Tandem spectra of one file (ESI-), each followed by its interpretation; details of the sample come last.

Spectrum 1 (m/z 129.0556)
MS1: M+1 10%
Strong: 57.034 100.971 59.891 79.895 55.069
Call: Ion formula probably C6H9O3-. Some main peaks are unassigned, so the spectrum may be mixed. Retention time: 16.6 min. Energy setting: 35.

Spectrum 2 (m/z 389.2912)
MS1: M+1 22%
Strong: 59.014 [C2H3O2-]
Weak: 59.967 217.003 192.958 131.099 177.886 152.869 160.975 165.952
Call: Ion formula probably C21H41O6-. Retention time: 16.6 min. Energy setting: 35.

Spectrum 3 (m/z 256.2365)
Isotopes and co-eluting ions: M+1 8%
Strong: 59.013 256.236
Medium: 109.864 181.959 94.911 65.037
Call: Likely formula C16H32O2 ([M-H]-, ion C16H31O2-). What was isolated is the M+1 isotope of that ion. Retention time: 16.6 min. Energy setting: 35.

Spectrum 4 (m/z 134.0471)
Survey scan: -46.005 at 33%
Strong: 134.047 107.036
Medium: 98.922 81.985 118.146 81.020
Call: Composition C5H4N5-; not identified further. Retention time: 16.6 min. Energy setting: 35.

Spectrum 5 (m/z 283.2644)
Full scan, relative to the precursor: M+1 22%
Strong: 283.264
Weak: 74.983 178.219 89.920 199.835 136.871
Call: Ion formula probably C18H35O2-. Retention time: 16.6 min. Energy setting: 35.

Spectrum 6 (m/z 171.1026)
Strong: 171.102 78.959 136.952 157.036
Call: Ion formula probably C9H15O3-. Some main peaks are unassigned, so the spectrum may be mixed. Retention time: 16.6 min. Energy setting: 35.

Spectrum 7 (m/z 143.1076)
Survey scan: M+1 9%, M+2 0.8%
Strong: 59.014 [C2H3O2- loss of C6H12]
Medium: 143.107 [C8H15O2- precursor]
Weak: 80.917
Call: Likely formula C8H16O2 ([M-H]-, ion C8H15O2-). Retention time: 16.7 min. Energy setting: 35.
Structure candidates for C8H16O2 [M-H]-, most likely first: Hexyl acetate, CCCCCCOC(C)=O, p=0.07; octanoate, CCCCCCCC(=O)O, p=0.07; 3,3-dimethylhexanoic acid, CCCC(C)(C)CC(=O)O, p=0.03; Valproic acid, CCCC(CCC)C(=O)O, p=0.03; none of these, p=0.80

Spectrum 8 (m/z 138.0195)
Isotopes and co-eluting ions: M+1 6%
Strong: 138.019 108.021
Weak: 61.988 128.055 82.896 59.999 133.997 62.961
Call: Composition C6H4NO3-; not identified further. Retention time: 16.7 min. Energy setting: 35.

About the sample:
Organism: Vibrio cholerae
Mass spectrometer: Thermo Fusion Orbitrap
This injection: material: bacterial cells; method: hilic neg; strain: N16961 background; factor: mutanat; sample source: Bacterial origin
Project: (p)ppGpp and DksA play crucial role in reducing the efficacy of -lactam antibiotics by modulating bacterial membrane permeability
